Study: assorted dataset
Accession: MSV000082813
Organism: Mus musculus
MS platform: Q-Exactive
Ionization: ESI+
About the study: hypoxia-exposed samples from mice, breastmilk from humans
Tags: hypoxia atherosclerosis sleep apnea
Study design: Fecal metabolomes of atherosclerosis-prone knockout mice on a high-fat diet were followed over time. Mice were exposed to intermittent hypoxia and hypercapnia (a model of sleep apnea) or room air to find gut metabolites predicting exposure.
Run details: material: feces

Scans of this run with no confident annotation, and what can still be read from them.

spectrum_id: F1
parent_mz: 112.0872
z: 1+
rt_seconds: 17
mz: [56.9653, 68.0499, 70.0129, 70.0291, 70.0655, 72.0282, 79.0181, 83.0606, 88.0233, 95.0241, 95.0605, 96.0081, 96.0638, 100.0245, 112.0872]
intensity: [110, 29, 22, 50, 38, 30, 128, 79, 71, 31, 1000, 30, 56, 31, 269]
label: [null, null, null, null, null, null, null, "C4H7N2+ (loss of CH3N)", null, null, "C5H7N2+ (loss of NH3)", null, null, null, "precursor"]
Assignment: Likely formula C5H9N3 ([M+H]+, ion C5H10N3+). This scan alone may not settle the call. (p = 0.93).
Chance of each structure for C5H9N3 [M+H]+: Histamine, NCCc1c[nH]cn1: 44%; not listed: 56%

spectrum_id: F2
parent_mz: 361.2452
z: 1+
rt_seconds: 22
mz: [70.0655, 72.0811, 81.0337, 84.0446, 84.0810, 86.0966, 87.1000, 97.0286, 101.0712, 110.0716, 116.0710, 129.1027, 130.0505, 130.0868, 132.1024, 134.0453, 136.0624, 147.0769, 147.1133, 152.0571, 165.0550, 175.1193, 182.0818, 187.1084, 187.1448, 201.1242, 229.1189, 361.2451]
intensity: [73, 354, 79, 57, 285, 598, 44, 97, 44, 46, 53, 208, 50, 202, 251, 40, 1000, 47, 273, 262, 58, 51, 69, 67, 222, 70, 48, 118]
label: ["C4H8N+", "C4H10N+", "C5H5O+", "C4H6NO+", "C5H10N+", "C5H12N+", null, "C5H5O2+", "C4H9N2O+", "C5H8N3+", "C5H10NO2+", "C6H13N2O+", "C5H8NO3+", "C6H12NO2+", "C6H14NO2+", null, null, "C5H11N2O3+", "C6H15N2O2+", null, "C9H9O3+", "C6H15N4O2+", "C9H12NO3+", "C8H15N2O3+", "C9H19N2O2+", "C9H17N2O3+", "C10H17N2O4+", "precursor"]
Assignment: Ion formula C16H33N4O5+; adduct and structure open. Likely class: Polypeptides. (p = 0.98)

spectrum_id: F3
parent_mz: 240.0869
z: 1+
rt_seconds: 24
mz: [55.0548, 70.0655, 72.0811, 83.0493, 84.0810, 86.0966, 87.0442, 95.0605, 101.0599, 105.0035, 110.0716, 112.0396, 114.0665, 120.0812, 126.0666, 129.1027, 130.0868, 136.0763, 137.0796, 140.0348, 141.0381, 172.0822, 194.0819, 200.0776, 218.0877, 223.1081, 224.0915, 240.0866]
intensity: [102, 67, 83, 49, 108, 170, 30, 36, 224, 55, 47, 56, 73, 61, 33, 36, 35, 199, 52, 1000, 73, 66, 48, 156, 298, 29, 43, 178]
label: ["C4H7+", "C4H8N+", "C4H10N+", "C5H7O+", "C5H10N+", null, null, null, "C5H9O2+", null, null, "C5H6NO2+", null, "C8H10N+", null, null, null, "C8H10NO+", null, "C6H6NO3+", null, null, "C10H12NO3+ (loss of CH2O2)", null, null, null, null, "precursor"]
Assignment: Best ion formula, uncertain: C11H14NO5+. (p = 0.50)

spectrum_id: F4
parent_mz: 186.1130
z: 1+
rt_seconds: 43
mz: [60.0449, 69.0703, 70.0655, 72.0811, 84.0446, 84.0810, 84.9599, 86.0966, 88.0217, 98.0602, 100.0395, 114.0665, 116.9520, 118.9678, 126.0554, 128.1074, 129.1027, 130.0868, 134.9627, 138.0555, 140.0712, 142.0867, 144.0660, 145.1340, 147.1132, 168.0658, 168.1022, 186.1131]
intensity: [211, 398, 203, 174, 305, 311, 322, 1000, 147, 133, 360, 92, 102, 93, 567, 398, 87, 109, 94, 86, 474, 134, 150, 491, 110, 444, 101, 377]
label: ["C2H6NO+", "C5H9+", "C4H8N+", "C4H10N+", "C4H6NO+", "C5H10N+", null, "C5H12N+", null, "C5H8NO+ (loss of C4H8O2)", "C4H6NO2+ (loss of C5H10O)", null, null, null, "C6H8NO2+ (loss of C3H8O)", "C7H14NO+ (loss of C2H2O2)", null, "C6H12NO2+ (loss of C3H4O)", null, "C7H8NO2+ (loss of C2H8O)", "C7H10NO2+ (loss of C2H6O)", "C7H12NO2+ (loss of C2H4O)", "C6H10NO3+ (loss of C3H6)", null, null, null, "C9H14NO2+ (loss of H2O)", "precursor"]
Assignment: Ion formula C9H16NO3+; adduct and structure open. This scan alone may not settle the call. (p = 0.91)

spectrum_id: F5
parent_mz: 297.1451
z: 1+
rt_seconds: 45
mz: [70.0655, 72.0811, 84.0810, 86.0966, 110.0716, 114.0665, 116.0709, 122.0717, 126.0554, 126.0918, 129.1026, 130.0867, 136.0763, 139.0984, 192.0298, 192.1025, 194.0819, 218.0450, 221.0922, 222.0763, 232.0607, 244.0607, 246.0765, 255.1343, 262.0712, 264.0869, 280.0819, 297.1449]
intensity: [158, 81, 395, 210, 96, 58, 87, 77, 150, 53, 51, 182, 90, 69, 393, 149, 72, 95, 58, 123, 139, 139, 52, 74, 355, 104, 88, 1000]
label: ["C4H8N+", "C4H10N+", "C5H10N+", "C5H12N+", null, null, "C5H10NO2+", null, "C6H8NO2+", "C7H12NO+", "C6H13N2O+", "C6H12NO2+", "C8H10NO+", null, null, "C11H14NO2+", "C10H12NO3+", null, "C11H13N2O3+ (loss of C3H8O2)", "C11H12NO4+ (loss of C3H9NO)", null, null, null, "C12H19N2O4+ (loss of C2H2O)", null, null, null, "precursor"]
Assignment: Likely formula C14H20N2O5 ([M+H]+, ion C14H21N2O5+). This scan alone may not settle the call. (p = 0.91).
Chance of each structure for C14H20N2O5 [M+H]+: CC(=O)NC(CCCCn1cc(O)c(=O)cc1C)C(=O)O (in silico): 8%; CC(=O)NC(CCCCn1ccc(=O)c(O)c1C)C(=O)O (in silico): 4%; not listed: 88%

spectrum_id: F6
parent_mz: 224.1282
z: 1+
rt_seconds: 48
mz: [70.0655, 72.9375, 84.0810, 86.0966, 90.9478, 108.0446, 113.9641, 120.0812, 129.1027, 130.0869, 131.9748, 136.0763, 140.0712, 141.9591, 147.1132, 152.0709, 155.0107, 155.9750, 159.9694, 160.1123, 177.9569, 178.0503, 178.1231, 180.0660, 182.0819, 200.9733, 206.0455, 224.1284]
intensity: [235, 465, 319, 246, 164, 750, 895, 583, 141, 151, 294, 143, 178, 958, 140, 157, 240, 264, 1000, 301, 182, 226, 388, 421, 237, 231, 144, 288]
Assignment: Best ion formula, uncertain: C12H18NO3+. Much of the strong signal is not assigned to this ion.

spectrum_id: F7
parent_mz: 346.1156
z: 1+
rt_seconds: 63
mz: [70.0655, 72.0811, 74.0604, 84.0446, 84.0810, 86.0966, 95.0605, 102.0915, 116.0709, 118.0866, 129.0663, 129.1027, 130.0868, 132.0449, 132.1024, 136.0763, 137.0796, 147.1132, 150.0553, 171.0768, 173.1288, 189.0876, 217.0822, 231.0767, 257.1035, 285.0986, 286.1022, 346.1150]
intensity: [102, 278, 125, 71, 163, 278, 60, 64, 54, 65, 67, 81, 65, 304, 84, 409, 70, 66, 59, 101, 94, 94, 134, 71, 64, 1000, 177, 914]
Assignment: By mass alone: 173.1288 C8H17N2O2+, 171.0768 C7H11N2O3+, 147.1132 C6H15N2O2+, 136.0763 C8H10NO+, 132.1024 C6H14NO2+, 130.0868 C6H12NO2+, 129.1027 C6H13N2O+, 129.0663 C5H9N2O2+, 118.0866 C5H12NO2+, 116.0709 C5H10NO2+, 102.0915 C5H12NO+, 95.0605 C5H7N2+, 86.0966 C5H12N+, 84.0810 C5H10N+, 84.0446 C4H6NO+, 74.0604 C3H8NO+, 72.0811 C4H10N+, 70.0655 C4H8N+. Tentative formulas, best first: C15H16N5O5+ (score 0.49, explains 91%).

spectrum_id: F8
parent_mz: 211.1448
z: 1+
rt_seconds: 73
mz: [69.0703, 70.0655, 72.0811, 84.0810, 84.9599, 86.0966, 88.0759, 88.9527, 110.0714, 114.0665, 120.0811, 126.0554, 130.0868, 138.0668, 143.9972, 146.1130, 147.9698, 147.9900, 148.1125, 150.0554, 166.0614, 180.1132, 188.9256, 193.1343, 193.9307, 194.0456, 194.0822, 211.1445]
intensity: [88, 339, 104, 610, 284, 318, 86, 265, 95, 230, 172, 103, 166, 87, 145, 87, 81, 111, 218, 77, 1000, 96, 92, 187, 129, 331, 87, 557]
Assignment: Best ion formula, uncertain: C11H19N2O2+.

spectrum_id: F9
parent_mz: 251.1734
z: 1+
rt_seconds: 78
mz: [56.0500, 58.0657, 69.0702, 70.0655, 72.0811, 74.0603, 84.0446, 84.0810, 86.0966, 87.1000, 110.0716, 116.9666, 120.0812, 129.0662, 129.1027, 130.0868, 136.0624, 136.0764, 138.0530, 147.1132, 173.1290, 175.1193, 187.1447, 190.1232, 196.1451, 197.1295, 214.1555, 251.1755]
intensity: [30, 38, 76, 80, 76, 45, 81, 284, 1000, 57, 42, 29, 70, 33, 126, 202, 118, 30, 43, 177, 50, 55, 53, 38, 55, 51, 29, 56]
label: [null, null, "C5H9+", "C4H8N+", "C4H10N+", "C3H8NO+", "C4H6NO+", "C5H10N+", "C5H12N+", null, null, null, "C8H10N+", null, "C6H13N2O+", "C6H12NO2+", null, null, null, "C6H15N2O2+", "C8H17N2O2+ (loss of C6H6)", null, "C9H19N2O2+ (loss of C5H4)", null, null, "C10H17N2O2+ (loss of C4H6)", null, "precursor"]
Assignment: Best ion formula, uncertain: C14H23N2O2+. (p = 0.80)

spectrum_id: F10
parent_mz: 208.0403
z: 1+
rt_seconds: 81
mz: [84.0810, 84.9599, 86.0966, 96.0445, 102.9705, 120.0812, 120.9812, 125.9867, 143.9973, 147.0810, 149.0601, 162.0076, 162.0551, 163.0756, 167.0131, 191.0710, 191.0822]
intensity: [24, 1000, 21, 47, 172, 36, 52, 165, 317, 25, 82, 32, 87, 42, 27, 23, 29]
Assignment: Reads as calcium adduct ion (CaC7H10N3O2+). (p = 0.80)

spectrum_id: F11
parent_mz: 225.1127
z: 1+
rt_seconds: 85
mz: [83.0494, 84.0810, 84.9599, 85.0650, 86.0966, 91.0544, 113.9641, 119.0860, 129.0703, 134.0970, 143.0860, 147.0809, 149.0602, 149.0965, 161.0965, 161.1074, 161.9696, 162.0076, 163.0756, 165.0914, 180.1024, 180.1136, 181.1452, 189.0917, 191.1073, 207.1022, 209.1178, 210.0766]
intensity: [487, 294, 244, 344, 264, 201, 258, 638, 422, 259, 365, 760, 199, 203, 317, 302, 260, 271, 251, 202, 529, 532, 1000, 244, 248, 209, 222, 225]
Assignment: Losses from the precursor: H2O to 207.1022, 2 H2O to 189.0917, C2H4O2 to 165.0914, CH2O2 + H2O to 161.0965. By mass alone: 161.1074 C10H13N2+, 149.0965 C10H13O+, 134.0970 C9H12N+, 119.0860 C9H11+, 91.0544 C7H7+, 86.0966 C5H12N+, 85.0650 C5H9O+, 84.0810 C5H10N+, 83.0494 C5H7O+.

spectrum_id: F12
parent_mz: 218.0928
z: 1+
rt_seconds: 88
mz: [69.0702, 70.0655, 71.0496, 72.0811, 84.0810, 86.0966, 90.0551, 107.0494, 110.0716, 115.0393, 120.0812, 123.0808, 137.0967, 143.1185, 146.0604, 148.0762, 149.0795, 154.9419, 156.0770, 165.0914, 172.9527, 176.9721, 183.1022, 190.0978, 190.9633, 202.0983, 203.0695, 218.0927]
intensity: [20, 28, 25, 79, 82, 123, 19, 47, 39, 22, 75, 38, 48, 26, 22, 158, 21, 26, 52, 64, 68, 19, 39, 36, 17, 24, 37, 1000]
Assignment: Best ion formula, uncertain: C11H12N3O2+. The call may need more than this one scan.

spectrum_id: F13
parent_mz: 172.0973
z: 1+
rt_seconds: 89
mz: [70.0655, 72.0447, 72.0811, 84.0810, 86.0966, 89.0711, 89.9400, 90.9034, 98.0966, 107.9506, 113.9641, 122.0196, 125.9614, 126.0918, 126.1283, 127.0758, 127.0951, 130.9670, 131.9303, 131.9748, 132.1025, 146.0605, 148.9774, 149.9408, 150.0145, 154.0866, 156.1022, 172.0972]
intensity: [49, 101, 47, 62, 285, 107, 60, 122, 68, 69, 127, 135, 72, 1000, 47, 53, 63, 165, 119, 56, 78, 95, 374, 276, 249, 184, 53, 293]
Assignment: Likely formula C8H13NO3 ([M+H]+, ion C8H14NO3+).

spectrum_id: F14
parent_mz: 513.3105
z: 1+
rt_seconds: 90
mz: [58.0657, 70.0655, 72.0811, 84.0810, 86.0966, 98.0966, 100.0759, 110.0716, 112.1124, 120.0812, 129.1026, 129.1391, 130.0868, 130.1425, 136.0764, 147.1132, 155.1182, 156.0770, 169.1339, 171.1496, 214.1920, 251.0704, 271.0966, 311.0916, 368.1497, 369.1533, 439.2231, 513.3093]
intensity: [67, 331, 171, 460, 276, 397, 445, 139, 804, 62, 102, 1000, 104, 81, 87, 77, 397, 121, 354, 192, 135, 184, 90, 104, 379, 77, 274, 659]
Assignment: By mass alone: 171.1496 C9H19N2O+, 169.1339 C9H17N2O+, 156.0770 C6H10N3O2+, 155.1182 C8H15N2O+, 147.1132 C6H15N2O2+, 136.0764 C8H10NO+, 130.0868 C6H12NO2+, 129.1391 C7H17N2+, 129.1026 C6H13N2O+, 120.0812 C8H10N+, 112.1124 C7H14N+, 110.0716 C5H8N3+, 100.0759 C5H10NO+, 98.0966 C6H12N+, 86.0966 C5H12N+, 84.0810 C5H10N+, 72.0811 C4H10N+, 70.0655 C4H8N+, 58.0657 C3H8N+. Tentative formulas, best first: C25H45N4O5S+ (score 0.15, explains 86%).

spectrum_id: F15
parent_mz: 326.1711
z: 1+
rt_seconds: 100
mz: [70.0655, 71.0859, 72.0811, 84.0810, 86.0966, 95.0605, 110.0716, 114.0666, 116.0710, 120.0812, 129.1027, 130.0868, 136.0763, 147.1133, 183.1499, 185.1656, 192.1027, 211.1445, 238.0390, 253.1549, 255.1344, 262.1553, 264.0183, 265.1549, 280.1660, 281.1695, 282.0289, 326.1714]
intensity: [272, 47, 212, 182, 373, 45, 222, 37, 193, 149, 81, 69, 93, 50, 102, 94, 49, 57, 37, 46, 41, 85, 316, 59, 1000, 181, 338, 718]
label: ["C4H8N+", "C5H11+", "C4H10N+", "C5H10N+", "C5H12N+", "C5H7N2+", "C5H8N3+", null, "C5H10NO2+", "C8H10N+", "C6H13N2O+", "C6H12NO2+", "C8H10NO+", "C6H15N2O2+", "C10H19N2O+", "C10H21N2O+", "C11H14NO2+", "C11H19N2O2+", null, "C13H21N2O3+ (loss of C2H3NO2)", "C12H19N2O4+ (loss of C3H5NO)", "C14H20N3O2+ (loss of CH2O2 + H2O)", null, "C14H21N2O3+ (loss of CH3NO2)", "C14H22N3O3+ (loss of CH2O2)", null, null, "precursor"]
Assignment: Likely formula C15H23N3O5 ([M+H]+, ion C15H24N3O5+). (p = 0.80)

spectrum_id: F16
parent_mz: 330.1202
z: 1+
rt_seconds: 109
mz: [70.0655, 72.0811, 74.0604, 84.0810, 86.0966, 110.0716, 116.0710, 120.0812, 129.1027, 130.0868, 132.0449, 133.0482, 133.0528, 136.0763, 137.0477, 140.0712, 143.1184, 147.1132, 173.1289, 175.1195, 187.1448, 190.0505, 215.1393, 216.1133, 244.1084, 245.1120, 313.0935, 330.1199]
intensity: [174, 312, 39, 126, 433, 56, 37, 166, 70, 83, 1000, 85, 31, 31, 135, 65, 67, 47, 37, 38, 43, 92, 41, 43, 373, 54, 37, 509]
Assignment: Tentative formulas, best first: C15H16N5O4+ (score 0.73, explains 91%). If right, neutral C15H15N5O4, [M+H]+. Under C15H16N5O4+: fragment formulas: 244.1084 C13H14N3O2+, 216.1133 C12H14N3O+, 190.0505 C10H8NO3+, 140.0712 C7H10NO2+, 132.0449 C8H6NO+, 120.0812 C8H10N+, 110.0716 C5H8N3+, 84.0810 C5H10N+, 72.0811 C4H10N+, 70.0655 C4H8N+.

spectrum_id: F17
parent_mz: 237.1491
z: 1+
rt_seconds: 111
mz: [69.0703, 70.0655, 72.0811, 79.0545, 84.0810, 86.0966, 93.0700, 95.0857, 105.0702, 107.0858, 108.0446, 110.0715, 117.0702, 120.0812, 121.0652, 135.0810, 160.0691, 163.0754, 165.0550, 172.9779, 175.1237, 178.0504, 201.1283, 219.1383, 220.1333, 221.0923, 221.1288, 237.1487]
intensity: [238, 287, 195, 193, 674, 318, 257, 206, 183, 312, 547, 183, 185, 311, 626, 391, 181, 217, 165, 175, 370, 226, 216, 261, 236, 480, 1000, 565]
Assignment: Losses from the precursor: H2O to 219.1383, 2 H2O to 201.1283. By mass alone: 135.0810 C9H11O+, 121.0652 C8H9O+, 117.0702 C9H9+, 107.0858 C8H11+, 105.0702 C8H9+, 95.0857 C7H11+, 93.0700 C7H9+, 86.0966 C5H12N+, 84.0810 C5H10N+, 79.0545 C6H7+, 72.0811 C4H10N+, 70.0655 C4H8N+, 69.0703 C5H9+.

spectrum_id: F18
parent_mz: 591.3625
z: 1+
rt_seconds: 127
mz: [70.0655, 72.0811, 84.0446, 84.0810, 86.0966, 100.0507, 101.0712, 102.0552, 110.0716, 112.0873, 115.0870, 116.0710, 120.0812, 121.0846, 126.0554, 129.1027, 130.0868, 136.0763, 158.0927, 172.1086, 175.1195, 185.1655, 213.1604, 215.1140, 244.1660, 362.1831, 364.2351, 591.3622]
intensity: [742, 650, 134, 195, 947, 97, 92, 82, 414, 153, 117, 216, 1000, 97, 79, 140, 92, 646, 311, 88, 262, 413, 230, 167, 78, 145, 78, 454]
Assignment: By mass alone: 172.1086 C7H14N3O2+, 158.0927 C6H12N3O2+, 136.0763 C8H10NO+, 130.0868 C6H12NO2+, 129.1027 C6H13N2O+, 126.0554 C6H8NO2+, 120.0812 C8H10N+, 116.0710 C5H10NO2+, 115.0870 C5H11N2O+, 112.0873 C5H10N3+, 110.0716 C5H8N3+, 102.0552 C4H8NO2+, 101.0712 C4H9N2O+, 100.0507 C3H6N3O+, 86.0966 C5H12N+, 84.0810 C5H10N+, 84.0446 C4H6NO+, 72.0811 C4H10N+, 70.0655 C4H8N+.

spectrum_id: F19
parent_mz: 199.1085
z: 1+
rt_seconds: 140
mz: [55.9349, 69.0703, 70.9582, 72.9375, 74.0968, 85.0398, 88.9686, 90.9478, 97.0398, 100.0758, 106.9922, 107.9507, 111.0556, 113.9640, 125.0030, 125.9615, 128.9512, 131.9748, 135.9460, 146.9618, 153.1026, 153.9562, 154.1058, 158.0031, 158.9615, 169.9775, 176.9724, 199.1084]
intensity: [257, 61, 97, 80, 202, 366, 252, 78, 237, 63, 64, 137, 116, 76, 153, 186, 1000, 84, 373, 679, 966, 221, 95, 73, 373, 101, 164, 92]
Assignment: Likely formula C9H14N2O3 ([M+H]+, ion C9H15N2O3+). Much of the strong signal is not assigned to this ion.
